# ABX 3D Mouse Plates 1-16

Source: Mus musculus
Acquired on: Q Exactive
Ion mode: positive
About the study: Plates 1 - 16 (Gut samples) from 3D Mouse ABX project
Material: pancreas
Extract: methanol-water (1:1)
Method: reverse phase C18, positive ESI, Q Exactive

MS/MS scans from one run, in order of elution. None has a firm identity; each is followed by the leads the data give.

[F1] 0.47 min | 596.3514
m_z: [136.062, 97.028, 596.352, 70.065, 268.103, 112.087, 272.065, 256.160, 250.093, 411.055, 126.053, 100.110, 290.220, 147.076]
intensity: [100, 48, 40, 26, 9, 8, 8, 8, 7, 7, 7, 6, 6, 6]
By mass alone: 147.076 C5H11N2O3+, 136.062 C5H6N5+, 112.087 C5H10N3+, 97.028 C5H5O2+, 70.065 C4H8N+.

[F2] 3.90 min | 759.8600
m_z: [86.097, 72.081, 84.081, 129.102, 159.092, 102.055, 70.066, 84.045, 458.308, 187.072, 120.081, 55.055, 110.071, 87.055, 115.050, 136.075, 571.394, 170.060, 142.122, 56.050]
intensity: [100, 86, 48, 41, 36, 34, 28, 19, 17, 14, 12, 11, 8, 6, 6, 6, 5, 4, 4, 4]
By mass alone: 159.092 C10H11N2+, 129.102 C6H13N2O+, 120.081 C8H10N+, 115.050 C4H7N2O2+, 110.071 C5H8N3+, 102.055 C4H8NO2+, 87.055 C3H7N2O+, 86.097 C5H12N+, 84.081 C5H10N+, 84.045 C4H6NO+, 72.081 C4H10N+, 70.066 C4H8N+, 55.055 C4H7+.

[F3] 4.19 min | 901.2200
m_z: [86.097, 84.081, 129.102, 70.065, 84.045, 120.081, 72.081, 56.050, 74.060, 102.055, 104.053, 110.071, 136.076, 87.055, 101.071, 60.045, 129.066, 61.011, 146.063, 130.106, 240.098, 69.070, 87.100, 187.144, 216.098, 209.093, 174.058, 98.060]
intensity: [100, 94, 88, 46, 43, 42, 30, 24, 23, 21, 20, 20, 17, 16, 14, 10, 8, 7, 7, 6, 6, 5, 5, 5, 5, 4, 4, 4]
By mass alone: 136.076 C8H10NO+, 129.102 C6H13N2O+, 129.066 C5H9N2O2+, 120.081 C8H10N+, 110.071 C5H8N3+, 102.055 C4H8NO2+, 101.071 C4H9N2O+, 87.055 C3H7N2O+, 86.097 C5H12N+, 84.081 C5H10N+, 84.045 C4H6NO+, 74.060 C3H8NO+, 72.081 C4H10N+, 70.065 C4H8N+, 69.070 C5H9+, 60.045 C2H6NO+, 56.050 C3H6N+.

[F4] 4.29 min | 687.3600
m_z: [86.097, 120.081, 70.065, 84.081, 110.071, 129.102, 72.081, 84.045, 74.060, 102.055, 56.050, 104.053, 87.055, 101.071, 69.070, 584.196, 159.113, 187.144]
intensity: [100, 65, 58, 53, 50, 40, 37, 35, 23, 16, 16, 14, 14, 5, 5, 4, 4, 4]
By mass alone: 129.102 C6H13N2O+, 120.081 C8H10N+, 110.071 C5H8N3+, 102.055 C4H8NO2+, 101.071 C4H9N2O+, 87.055 C3H7N2O+, 86.097 C5H12N+, 84.081 C5H10N+, 84.045 C4H6NO+, 74.060 C3H8NO+, 72.081 C4H10N+, 70.065 C4H8N+, 56.050 C3H6N+. Formula candidates: C35H51N4O10+ (score 0.15, explains 92%).

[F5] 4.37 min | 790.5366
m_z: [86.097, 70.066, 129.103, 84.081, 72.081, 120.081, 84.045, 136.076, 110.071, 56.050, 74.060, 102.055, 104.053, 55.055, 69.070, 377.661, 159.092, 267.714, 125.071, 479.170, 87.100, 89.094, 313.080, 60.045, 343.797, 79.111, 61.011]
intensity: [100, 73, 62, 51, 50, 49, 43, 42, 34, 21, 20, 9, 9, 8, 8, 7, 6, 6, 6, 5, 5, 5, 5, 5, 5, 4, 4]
By mass alone: 159.092 C10H11N2+, 136.076 C8H10NO+, 129.103 C6H13N2O+, 125.071 C6H9N2O+, 120.081 C8H10N+, 110.071 C5H8N3+, 102.055 C4H8NO2+, 86.097 C5H12N+, 84.081 C5H10N+, 84.045 C4H6NO+, 74.060 C3H8NO+, 72.081 C4H10N+, 70.066 C4H8N+, 69.070 C5H9+, 56.050 C3H6N+, 55.055 C4H7+.

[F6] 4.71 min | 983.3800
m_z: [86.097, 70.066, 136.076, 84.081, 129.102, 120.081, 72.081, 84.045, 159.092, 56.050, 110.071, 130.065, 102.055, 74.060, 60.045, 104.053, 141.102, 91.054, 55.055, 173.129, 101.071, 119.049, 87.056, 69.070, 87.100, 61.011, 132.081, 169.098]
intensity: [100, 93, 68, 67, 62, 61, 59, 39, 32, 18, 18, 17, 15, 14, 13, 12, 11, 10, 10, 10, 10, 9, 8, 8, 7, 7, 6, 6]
By mass alone: 173.129 C8H17N2O2+, 169.098 C8H13N2O2+, 159.092 C10H11N2+, 141.102 C7H13N2O+, 136.076 C8H10NO+, 132.081 C9H10N+, 130.065 C9H8N+, 129.102 C6H13N2O+, 120.081 C8H10N+, 110.071 C5H8N3+, 102.055 C4H8NO2+, 101.071 C4H9N2O+, 91.054 C7H7+, 87.056 C3H7N2O+, 86.097 C5H12N+, 84.081 C5H10N+, 84.045 C4H6NO+, 74.060 C3H8NO+, 72.081 C4H10N+, 70.066 C4H8N+, 69.070 C5H9+, 60.045 C2H6NO+, 56.050 C3H6N+, 55.055 C4H7+.

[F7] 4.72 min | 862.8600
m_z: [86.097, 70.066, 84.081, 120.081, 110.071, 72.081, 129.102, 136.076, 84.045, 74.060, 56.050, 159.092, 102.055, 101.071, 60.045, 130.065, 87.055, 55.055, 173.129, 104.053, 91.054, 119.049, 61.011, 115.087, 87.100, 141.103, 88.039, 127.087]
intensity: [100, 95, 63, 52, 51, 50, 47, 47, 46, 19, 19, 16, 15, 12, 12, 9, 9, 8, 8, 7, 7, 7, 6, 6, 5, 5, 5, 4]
By mass alone: 173.129 C8H17N2O2+, 159.092 C10H11N2+, 141.103 C7H13N2O+, 136.076 C8H10NO+, 130.065 C9H8N+, 129.102 C6H13N2O+, 120.081 C8H10N+, 115.087 C5H11N2O+, 110.071 C5H8N3+, 102.055 C4H8NO2+, 101.071 C4H9N2O+, 91.054 C7H7+, 87.055 C3H7N2O+, 86.097 C5H12N+, 84.081 C5H10N+, 84.045 C4H6NO+, 74.060 C3H8NO+, 72.081 C4H10N+, 70.066 C4H8N+, 60.045 C2H6NO+, 56.050 C3H6N+, 55.055 C4H7+.

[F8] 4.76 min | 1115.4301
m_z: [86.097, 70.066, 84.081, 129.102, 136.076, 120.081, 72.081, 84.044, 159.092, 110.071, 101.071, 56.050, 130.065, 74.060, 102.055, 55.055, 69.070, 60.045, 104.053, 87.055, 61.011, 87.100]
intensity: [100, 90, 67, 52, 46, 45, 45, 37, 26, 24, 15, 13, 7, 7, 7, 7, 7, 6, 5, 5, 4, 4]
By mass alone: 159.092 C10H11N2+, 136.076 C8H10NO+, 130.065 C9H8N+, 129.102 C6H13N2O+, 120.081 C8H10N+, 110.071 C5H8N3+, 102.055 C4H8NO2+, 101.071 C4H9N2O+, 86.097 C5H12N+, 84.081 C5H10N+, 84.044 C4H6NO+, 74.060 C3H8NO+, 72.081 C4H10N+, 70.066 C4H8N+, 69.070 C5H9+, 60.045 C2H6NO+, 56.050 C3H6N+, 55.055 C4H7+.

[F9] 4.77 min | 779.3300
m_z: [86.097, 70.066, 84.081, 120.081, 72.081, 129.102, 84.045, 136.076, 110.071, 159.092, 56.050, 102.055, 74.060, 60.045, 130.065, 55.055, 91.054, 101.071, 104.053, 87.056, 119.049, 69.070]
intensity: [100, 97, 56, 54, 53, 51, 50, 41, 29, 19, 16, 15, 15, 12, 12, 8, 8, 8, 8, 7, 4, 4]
By mass alone: 159.092 C10H11N2+, 136.076 C8H10NO+, 130.065 C9H8N+, 129.102 C6H13N2O+, 120.081 C8H10N+, 110.071 C5H8N3+, 102.055 C4H8NO2+, 101.071 C4H9N2O+, 91.054 C7H7+, 87.056 C3H7N2O+, 86.097 C5H12N+, 84.081 C5H10N+, 84.045 C4H6NO+, 74.060 C3H8NO+, 72.081 C4H10N+, 70.066 C4H8N+, 60.045 C2H6NO+, 56.050 C3H6N+, 55.055 C4H7+.

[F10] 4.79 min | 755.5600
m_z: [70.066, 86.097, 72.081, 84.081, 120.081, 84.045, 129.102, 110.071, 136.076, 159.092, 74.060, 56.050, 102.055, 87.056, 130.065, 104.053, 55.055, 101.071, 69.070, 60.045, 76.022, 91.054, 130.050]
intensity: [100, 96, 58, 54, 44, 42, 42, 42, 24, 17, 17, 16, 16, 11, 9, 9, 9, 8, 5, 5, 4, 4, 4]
By mass alone: 159.092 C10H11N2+, 136.076 C8H10NO+, 130.065 C9H8N+, 129.102 C6H13N2O+, 120.081 C8H10N+, 110.071 C5H8N3+, 102.055 C4H8NO2+, 101.071 C4H9N2O+, 87.056 C3H7N2O+, 86.097 C5H12N+, 84.081 C5H10N+, 84.045 C4H6NO+, 74.060 C3H8NO+, 72.081 C4H10N+, 70.066 C4H8N+, 69.070 C5H9+, 60.045 C2H6NO+, 56.050 C3H6N+, 55.055 C4H7+.

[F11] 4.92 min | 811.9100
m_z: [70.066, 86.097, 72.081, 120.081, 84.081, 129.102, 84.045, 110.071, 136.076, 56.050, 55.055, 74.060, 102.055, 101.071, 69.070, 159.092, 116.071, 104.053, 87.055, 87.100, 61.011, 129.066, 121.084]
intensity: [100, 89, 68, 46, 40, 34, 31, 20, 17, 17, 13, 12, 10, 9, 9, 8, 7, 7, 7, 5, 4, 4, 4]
By mass alone: 159.092 C10H11N2+, 136.076 C8H10NO+, 129.102 C6H13N2O+, 120.081 C8H10N+, 116.071 C5H10NO2+, 110.071 C5H8N3+, 102.055 C4H8NO2+, 101.071 C4H9N2O+, 87.055 C3H7N2O+, 86.097 C5H12N+, 84.081 C5H10N+, 84.045 C4H6NO+, 74.060 C3H8NO+, 72.081 C4H10N+, 70.066 C4H8N+, 69.070 C5H9+, 56.050 C3H6N+, 55.055 C4H7+.

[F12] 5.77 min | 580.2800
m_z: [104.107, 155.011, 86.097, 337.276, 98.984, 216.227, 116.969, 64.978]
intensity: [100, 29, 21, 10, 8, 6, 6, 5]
annotation: ["C5H14NO+", null, "C5H12N+", null, null, null, null, null]
A weak lead: LPC 20:5, C28H48NO7P, [M+K]+.

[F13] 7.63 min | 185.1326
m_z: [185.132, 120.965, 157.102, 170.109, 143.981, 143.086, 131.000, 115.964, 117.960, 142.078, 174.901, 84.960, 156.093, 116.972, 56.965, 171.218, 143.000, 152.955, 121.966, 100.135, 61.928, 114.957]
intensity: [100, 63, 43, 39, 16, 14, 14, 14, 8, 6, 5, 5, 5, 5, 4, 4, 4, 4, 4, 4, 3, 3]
Tentative composition C14H17+.

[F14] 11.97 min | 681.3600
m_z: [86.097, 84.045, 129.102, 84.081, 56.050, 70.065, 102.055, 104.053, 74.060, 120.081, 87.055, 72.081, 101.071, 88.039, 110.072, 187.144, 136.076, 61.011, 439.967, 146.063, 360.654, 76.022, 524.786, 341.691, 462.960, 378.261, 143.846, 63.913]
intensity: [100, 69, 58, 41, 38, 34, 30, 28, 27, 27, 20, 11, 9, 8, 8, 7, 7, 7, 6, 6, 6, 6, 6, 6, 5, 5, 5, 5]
By mass alone: 136.076 C8H10NO+, 129.102 C6H13N2O+, 120.081 C8H10N+, 110.072 C5H8N3+, 102.055 C4H8NO2+, 101.071 C4H9N2O+, 88.039 C3H6NO2+, 87.055 C3H7N2O+, 86.097 C5H12N+, 84.081 C5H10N+, 84.045 C4H6NO+, 74.060 C3H8NO+, 72.081 C4H10N+, 70.065 C4H8N+, 56.050 C3H6N+.

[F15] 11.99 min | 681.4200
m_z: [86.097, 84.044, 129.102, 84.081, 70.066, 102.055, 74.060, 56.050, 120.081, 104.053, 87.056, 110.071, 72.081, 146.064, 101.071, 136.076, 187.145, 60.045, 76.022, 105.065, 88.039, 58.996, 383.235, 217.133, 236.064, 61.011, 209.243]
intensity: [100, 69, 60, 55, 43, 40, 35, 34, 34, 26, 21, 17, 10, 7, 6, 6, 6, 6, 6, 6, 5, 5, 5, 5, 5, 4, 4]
By mass alone: 136.076 C8H10NO+, 129.102 C6H13N2O+, 120.081 C8H10N+, 110.071 C5H8N3+, 102.055 C4H8NO2+, 101.071 C4H9N2O+, 88.039 C3H6NO2+, 87.056 C3H7N2O+, 86.097 C5H12N+, 84.081 C5H10N+, 84.044 C4H6NO+, 74.060 C3H8NO+, 72.081 C4H10N+, 70.066 C4H8N+, 60.045 C2H6NO+, 56.050 C3H6N+.

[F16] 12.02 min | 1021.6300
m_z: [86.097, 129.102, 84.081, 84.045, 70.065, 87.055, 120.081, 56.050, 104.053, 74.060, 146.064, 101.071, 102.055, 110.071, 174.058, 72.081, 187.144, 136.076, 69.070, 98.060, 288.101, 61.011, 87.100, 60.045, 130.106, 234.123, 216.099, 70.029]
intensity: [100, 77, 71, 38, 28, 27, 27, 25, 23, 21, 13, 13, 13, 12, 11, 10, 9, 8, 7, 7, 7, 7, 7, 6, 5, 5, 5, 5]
By mass alone: 136.076 C8H10NO+, 129.102 C6H13N2O+, 120.081 C8H10N+, 110.071 C5H8N3+, 102.055 C4H8NO2+, 101.071 C4H9N2O+, 98.060 C5H8NO+, 87.055 C3H7N2O+, 86.097 C5H12N+, 84.081 C5H10N+, 84.045 C4H6NO+, 74.060 C3H8NO+, 72.081 C4H10N+, 70.065 C4H8N+, 69.070 C5H9+, 60.045 C2H6NO+, 56.050 C3H6N+.
